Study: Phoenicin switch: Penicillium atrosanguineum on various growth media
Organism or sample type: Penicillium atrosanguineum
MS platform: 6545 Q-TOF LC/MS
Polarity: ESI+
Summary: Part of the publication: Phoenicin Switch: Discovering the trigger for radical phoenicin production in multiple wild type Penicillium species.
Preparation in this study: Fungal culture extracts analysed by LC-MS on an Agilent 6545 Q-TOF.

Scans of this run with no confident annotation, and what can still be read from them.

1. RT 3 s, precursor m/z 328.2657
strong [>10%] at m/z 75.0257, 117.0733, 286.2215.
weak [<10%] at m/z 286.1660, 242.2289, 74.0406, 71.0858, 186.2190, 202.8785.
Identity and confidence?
Ranked ion formulas (unconfirmed): C19H38NOS+ 0.33.

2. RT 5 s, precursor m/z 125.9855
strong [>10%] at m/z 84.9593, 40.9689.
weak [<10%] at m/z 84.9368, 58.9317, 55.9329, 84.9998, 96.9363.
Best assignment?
Reads as inorganic or metal-containing ion.

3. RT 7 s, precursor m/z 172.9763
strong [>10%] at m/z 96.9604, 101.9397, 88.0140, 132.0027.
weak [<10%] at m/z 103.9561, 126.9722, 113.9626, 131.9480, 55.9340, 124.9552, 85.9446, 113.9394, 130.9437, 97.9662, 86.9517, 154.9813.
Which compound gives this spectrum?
Reads as inorganic or metal-containing ion.

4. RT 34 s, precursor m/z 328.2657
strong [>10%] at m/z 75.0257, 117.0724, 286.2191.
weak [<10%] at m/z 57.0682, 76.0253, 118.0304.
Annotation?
Mass differences fit C3H6 to 286.2191. Ranked ion formulas (unconfirmed): C19H38NOS+ 0.36.

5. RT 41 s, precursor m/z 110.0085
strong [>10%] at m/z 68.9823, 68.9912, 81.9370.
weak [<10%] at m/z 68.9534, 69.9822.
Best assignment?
Reads as inorganic or metal-containing ion.

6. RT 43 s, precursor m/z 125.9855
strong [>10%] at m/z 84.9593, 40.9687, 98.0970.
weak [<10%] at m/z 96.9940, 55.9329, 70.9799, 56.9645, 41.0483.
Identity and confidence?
Reads as inorganic or metal-containing ion.

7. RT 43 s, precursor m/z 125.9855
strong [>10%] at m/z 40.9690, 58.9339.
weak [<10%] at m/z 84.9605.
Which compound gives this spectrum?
Reads as inorganic or metal-containing ion. This scan alone may not settle the call.

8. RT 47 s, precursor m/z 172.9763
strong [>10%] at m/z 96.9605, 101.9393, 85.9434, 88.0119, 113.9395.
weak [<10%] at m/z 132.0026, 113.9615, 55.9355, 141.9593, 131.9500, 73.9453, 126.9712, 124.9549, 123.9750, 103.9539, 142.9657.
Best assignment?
Reads as inorganic or metal-containing ion.

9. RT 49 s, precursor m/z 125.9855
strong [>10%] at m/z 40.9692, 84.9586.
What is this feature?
Reads as inorganic or metal-containing ion. This scan alone may not settle the call.

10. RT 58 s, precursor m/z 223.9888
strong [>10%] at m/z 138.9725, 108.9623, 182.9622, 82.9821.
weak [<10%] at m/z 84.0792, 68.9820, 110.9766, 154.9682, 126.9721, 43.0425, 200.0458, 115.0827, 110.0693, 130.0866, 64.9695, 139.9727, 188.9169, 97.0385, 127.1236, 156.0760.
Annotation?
Reads as inorganic or metal-containing ion.

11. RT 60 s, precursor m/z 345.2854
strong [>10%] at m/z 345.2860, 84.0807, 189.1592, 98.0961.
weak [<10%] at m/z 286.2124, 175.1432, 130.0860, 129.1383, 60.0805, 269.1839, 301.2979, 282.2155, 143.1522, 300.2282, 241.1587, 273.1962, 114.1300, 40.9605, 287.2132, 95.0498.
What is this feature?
Mass differences fit C3H9N to 286.2124. By mass alone: 130.0860 C6H12NO2+, 129.1383 C7H17N2+, 98.0961 C6H12N+, 84.0807 C5H10N+, 60.0805 C3H10N+. Possible markers: 84.0807 (lysine or pipecolate immonium).

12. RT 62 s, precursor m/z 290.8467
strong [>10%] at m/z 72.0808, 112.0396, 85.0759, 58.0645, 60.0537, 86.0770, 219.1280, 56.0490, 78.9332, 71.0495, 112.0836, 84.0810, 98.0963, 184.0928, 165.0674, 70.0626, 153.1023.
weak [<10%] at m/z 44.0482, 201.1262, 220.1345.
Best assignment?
Reads as inorganic or metal-containing ion. This scan alone may not settle the call.

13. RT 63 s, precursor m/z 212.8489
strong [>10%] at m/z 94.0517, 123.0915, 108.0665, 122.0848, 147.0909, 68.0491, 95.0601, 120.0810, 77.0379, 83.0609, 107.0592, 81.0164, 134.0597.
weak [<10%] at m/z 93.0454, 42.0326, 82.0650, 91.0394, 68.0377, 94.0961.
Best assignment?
No annotation.

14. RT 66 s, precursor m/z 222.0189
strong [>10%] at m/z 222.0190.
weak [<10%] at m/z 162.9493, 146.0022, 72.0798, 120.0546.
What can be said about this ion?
Best ion formula, uncertain: C5H13KNO4S+. This ion alone may not settle the call.

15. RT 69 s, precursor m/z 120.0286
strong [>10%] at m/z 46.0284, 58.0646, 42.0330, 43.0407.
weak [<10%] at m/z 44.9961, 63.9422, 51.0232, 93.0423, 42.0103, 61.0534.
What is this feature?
Ion C3H6NO4+, likely [M+H]+ of C3H5NO4; structure open.
Peak assignments: 42.0330 C2H4N+; 44.9961 CHO2+; 46.0284 CH4NO+
Possible structures for C3H5NO4 [M+H]+ (probability): Hadacidin, O=CN(O)CC(=O)O, p=0.27; Aminomalonic acid, NC(C(=O)O)C(=O)O, p=0.18; 3-(hydroxyamino)-3-oxopropanoic acid, O=C(O)CC(=O)NO, p=0.15; 3-Nitropropionic acid, O=C(O)CC[N+](=O)[O-], p=0.04; 3-amino-2-hydroxy-3-oxopropanoic acid, NC(=O)C(O)C(=O)O (in silico), p=0.04; not listed, p=0.32
